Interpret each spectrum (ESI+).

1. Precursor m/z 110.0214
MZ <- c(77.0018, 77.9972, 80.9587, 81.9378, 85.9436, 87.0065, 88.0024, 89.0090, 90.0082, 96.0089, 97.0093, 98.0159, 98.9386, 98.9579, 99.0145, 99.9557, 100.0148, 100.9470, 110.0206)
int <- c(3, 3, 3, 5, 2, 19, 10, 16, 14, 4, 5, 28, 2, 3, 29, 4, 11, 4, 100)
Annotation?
No formula scored well. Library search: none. It comes off at 10.0 min.

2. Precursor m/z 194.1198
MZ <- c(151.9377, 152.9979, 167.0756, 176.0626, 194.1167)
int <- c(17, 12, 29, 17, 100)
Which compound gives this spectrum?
Ion formula probably C11H16NO2+. This scan alone may not settle the call. It comes off at 7.2 min.

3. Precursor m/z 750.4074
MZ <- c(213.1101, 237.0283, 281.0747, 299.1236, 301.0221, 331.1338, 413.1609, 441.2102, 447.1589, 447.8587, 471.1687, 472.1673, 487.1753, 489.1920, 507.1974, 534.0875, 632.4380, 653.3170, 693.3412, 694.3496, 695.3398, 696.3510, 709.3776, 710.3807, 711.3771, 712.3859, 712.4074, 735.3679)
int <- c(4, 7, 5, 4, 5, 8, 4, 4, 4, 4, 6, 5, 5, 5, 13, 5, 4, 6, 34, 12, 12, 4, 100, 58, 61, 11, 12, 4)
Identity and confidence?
Precursor loses C4H8 to 694.3496. Formula candidates: C39H60NO13+ (score 0.15, explains 90%). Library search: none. It comes off at 9.8 min.

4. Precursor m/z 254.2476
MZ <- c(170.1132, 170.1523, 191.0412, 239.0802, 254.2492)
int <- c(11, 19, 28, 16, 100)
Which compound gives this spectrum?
Ion formula probably C16H32NO+. This scan alone may not settle the call. It comes off at 8.8 min.

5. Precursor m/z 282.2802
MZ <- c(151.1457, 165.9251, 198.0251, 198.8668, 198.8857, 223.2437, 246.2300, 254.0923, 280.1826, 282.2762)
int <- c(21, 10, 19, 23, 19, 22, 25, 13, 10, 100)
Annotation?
Ion formula probably C18H36NO+. This scan alone may not settle the call. It comes off at 8.8 min.

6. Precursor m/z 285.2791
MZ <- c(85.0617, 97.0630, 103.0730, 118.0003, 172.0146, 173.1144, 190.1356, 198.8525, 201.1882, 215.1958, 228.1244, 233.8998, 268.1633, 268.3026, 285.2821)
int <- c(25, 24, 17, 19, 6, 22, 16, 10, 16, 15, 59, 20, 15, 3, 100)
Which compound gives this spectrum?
Composition C18H37O2+; not identified further. This scan alone may not settle the call. Some main peaks are unassigned, so the spectrum may be mixed. It comes off at 8.3 min.

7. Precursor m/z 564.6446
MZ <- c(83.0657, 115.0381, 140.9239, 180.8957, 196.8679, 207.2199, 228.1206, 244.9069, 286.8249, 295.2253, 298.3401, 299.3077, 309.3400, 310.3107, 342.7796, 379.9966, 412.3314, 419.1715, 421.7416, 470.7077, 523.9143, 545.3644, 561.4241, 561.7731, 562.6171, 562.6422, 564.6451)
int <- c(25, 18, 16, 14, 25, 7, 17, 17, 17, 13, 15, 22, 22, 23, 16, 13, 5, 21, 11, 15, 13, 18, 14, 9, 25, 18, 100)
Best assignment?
Ion formula probably C39H82N+. This scan alone may not settle the call. Some main peaks are unassigned, so the spectrum may be mixed. It comes off at 8.3 min.

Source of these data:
MS platform: maXis
Study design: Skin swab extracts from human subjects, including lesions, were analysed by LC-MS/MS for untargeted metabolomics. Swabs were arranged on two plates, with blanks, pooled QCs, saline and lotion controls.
Sample: run type: blank
Title: skin swabs
Tags: skin swabs, lesions
